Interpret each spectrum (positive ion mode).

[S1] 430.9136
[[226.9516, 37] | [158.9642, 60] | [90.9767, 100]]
Probably not a sample metabolite as such: salt cluster ion, C6H6O12Na7+. Estimated probability 0.84. It comes off at 13.1 min.

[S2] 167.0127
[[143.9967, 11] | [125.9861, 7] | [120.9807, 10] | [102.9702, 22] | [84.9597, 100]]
Likely inorganic or metal-containing ion. Estimated probability 0.80. It comes off at 13.1 min.

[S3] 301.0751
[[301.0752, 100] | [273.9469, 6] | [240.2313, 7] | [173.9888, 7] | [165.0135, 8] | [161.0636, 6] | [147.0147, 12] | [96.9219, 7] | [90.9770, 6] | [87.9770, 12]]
Tentative composition C18H15NaOP+. Another ion of the same compound would help confirm this. It comes off at 13.1 min.

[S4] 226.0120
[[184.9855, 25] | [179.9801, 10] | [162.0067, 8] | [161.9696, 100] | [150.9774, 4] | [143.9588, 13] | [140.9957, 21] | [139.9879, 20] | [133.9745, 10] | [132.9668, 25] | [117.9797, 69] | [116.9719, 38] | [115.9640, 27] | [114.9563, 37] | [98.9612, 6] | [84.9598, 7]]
Likely inorganic or metal-containing ion. Estimated probability 0.80. It comes off at 13.1 min.

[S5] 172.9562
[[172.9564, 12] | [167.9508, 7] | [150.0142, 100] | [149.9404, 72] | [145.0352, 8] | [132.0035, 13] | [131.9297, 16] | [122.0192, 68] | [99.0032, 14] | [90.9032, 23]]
Likely inorganic or metal-containing ion. This scan alone may not settle the call. Estimated probability 0.78. It comes off at 13.1 min.

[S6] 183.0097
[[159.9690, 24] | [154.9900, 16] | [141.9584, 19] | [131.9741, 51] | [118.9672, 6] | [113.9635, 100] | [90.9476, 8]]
Likely inorganic or metal-containing ion. Estimated probability 0.80. It comes off at 13.1 min.

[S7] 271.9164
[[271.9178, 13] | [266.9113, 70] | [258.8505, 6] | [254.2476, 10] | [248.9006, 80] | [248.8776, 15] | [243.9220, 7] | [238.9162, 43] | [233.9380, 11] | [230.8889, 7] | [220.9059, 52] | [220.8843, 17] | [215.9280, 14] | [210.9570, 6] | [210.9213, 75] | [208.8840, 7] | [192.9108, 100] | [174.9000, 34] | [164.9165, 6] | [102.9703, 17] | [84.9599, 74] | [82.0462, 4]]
Likely inorganic or metal-containing ion. Estimated probability 0.80. It comes off at 13.2 min.

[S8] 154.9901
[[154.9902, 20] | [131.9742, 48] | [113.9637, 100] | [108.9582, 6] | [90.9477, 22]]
Likely inorganic or metal-containing ion. Estimated probability 0.80. It comes off at 13.1 min.

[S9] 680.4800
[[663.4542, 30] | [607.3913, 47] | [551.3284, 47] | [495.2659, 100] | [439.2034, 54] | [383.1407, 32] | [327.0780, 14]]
Likely Tris(2,4-di-tert-butylphenyl)phosphate, CC(C)(C)c1ccc(OP(=O)(Oc2ccc(C(C)(C)C)cc2C(C)(C)C)Oc2ccc(C(C)(C)C)cc2C(C)(C)C)c(C(C)(C)C)c1 (C42H63O4P, [M+NH4]+). Likely class: Organic phosphoric acids and derivatives. Estimated probability 0.84. It comes off at 13.0 min.
Ranked candidates for C42H63O4P [M+NH4]+: Tris(2,4-di-tert-butylphenyl)phosphate, CC(C)(C)c1ccc(OP(=O)(Oc2ccc(C(C)(C)C)cc2C(C)(C)C)Oc2ccc(C(C)(C)C)cc2C(C)(C)C)c(C(C)(C)C)c1 84%; not listed 16%
Peak assignments: 327.0780 C18H16O4P+; 383.1407 C22H24O4P+; 439.2034 C26H32O4P+; 495.2659 C30H40O4P+; 551.3284 C34H48O4P+; 607.3913 C38H56O4P+; 663.4542 C42H64O4P+

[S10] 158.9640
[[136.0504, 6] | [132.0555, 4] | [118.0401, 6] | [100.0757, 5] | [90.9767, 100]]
Likely inorganic or metal-containing ion. This scan alone may not settle the call. Estimated probability 0.78. It comes off at 12.9 min.

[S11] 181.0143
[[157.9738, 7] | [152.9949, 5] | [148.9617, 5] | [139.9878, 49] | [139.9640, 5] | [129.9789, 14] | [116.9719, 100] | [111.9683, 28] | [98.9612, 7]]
Likely inorganic or metal-containing ion. Estimated probability 0.80. It comes off at 13.1 min.

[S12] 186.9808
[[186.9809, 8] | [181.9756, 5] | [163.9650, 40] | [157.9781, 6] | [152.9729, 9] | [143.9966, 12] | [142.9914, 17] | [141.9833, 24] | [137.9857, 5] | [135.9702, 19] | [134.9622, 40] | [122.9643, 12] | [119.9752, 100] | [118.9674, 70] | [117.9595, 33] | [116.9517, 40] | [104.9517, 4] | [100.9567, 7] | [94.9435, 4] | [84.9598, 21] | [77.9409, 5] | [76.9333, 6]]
Likely inorganic or metal-containing ion. Estimated probability 0.80. It comes off at 13.1 min.

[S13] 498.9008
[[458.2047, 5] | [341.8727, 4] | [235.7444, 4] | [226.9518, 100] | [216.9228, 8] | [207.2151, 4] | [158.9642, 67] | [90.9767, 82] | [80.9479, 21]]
Probably not a sample metabolite as such: salt cluster ion, C7H3O10F6Na6+. Estimated probability 0.96. It comes off at 13.1 min.

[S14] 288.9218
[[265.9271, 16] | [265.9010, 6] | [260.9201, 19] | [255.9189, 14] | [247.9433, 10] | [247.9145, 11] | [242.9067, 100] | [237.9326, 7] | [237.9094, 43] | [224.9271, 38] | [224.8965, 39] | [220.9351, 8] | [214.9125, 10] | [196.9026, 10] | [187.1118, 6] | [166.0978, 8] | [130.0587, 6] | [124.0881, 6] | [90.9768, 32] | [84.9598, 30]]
Likely inorganic or metal-containing ion. Estimated probability 0.80. It comes off at 13.1 min.

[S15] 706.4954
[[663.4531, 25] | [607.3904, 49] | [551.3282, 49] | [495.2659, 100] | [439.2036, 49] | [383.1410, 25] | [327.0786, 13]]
Candidate ion formulas, none certain: C44H69NO4P+ (score 0.21, explains 92%). It comes off at 13.0 min.

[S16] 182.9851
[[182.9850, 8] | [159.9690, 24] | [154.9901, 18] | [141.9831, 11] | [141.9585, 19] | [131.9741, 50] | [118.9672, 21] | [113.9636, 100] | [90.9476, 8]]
Likely inorganic or metal-containing ion. Estimated probability 0.80. It comes off at 13.1 min.

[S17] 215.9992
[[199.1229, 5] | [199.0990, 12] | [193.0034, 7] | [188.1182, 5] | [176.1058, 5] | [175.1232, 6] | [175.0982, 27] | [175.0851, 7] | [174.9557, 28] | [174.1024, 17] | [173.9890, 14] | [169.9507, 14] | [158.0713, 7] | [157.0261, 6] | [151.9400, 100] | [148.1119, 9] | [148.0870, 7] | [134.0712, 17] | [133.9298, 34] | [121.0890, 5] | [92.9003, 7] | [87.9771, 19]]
Likely inorganic or metal-containing ion. This scan alone may not settle the call. Estimated probability 0.78. It comes off at 13.1 min.

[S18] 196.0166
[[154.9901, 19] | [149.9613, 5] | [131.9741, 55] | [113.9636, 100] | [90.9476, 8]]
Likely inorganic or metal-containing ion. Estimated probability 0.80. It comes off at 13.1 min.

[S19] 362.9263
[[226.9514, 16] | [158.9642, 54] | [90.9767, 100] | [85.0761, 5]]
Probably not a sample metabolite as such: salt cluster ion, C5H5O10Na6+. Estimated probability 0.94. It comes off at 12.9 min.

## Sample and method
Source given for the study: environmental samples
MS platform: Q Exactive
Preparation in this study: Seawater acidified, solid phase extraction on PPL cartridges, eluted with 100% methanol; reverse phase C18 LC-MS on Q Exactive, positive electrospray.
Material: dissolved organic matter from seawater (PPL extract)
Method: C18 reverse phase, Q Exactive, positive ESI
Extract: solid phase extraction (PPL), methanol
Dataset: Lab ETNP 2017 and 2018
